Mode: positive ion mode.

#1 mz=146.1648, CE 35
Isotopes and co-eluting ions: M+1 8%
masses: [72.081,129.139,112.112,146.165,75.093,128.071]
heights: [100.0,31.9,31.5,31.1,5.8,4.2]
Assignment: [M+H]+ of C7H19N3; probably spermidine, NCCCCNCCCN or a near isomer. Confidence 0.90. RT = 674 s.
Peaks: m/z 146.165 C7H20N3+ (precursor); m/z 129.139 C7H17N2+ (loss of NH3); m/z 75.093 C3H11N2+ (loss of C4H9N); m/z 72.081 C4H10N+ (loss of C3H10N2)
Ranked candidates for C7H19N3 [M+H]+: spermidine, NCCCCNCCCN 45%; other 55%

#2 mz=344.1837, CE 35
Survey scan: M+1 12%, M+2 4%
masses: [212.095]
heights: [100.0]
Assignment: No confident formula. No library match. RT = 677 s

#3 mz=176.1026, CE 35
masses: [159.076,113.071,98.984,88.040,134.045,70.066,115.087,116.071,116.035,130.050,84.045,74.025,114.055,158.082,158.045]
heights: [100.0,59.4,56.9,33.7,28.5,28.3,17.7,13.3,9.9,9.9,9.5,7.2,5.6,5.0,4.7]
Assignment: Likely Citrulline, NC(=O)NCCCC(N)C(=O)O (C6H13N3O3, [M+H]+). Confidence 0.90. The spectrum may be mixed. RT = 509 s.
Peaks: m/z 159.076 C6H11N2O3+ (loss of NH3); m/z 130.050 C5H8NO3+ (loss of CH6N2); m/z 116.071 C5H10NO2+ (*CCCC(N)C(=O)O); m/z 116.035 C4H6NO3+ (loss of C2H8N2); m/z 115.087 C5H11N2O+ (loss of CH3NO2); m/z 114.055 C5H8NO2+ (loss of CH6N2O); m/z 113.071 C5H9N2O+ (loss of CH5NO2); m/z 88.040 C3H6NO2+ (loss of C3H8N2O); m/z 84.045 C4H6NO+ (loss of C2H8N2O2); m/z 74.025 C2H4NO2+; m/z 70.066 C4H8N+
Ranked candidates for C6H13N3O3 [M+H]+: Citrulline, NC(=O)NCCCC(N)C(=O)O 90%; other 10%

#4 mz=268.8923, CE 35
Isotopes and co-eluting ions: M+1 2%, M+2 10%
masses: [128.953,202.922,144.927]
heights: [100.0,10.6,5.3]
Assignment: Likely inorganic or metal-containing ion. Confidence 0.80. RT = 1075 s

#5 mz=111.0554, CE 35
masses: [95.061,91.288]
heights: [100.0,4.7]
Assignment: Best ion formula, uncertain: C5H7N2O+. Possibly formed in the source. RT = 172 s

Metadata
Organism: Mus musculus
Acquired on: Thermo Q Exactive Orbitrap
Preparation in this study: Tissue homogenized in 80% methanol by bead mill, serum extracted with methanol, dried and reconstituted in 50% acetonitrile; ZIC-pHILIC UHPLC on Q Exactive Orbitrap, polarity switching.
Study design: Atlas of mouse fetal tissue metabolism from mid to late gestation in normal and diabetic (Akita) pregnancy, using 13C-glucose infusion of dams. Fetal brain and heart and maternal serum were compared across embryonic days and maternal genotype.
Health: diabetic pregnancy (hyperglycemic)
Genotype: Akita diabetic dam
Material: fetal heart
Treatment: 13C-glucose infusion of dam for 3 hours
Time: embryonic day 12
Data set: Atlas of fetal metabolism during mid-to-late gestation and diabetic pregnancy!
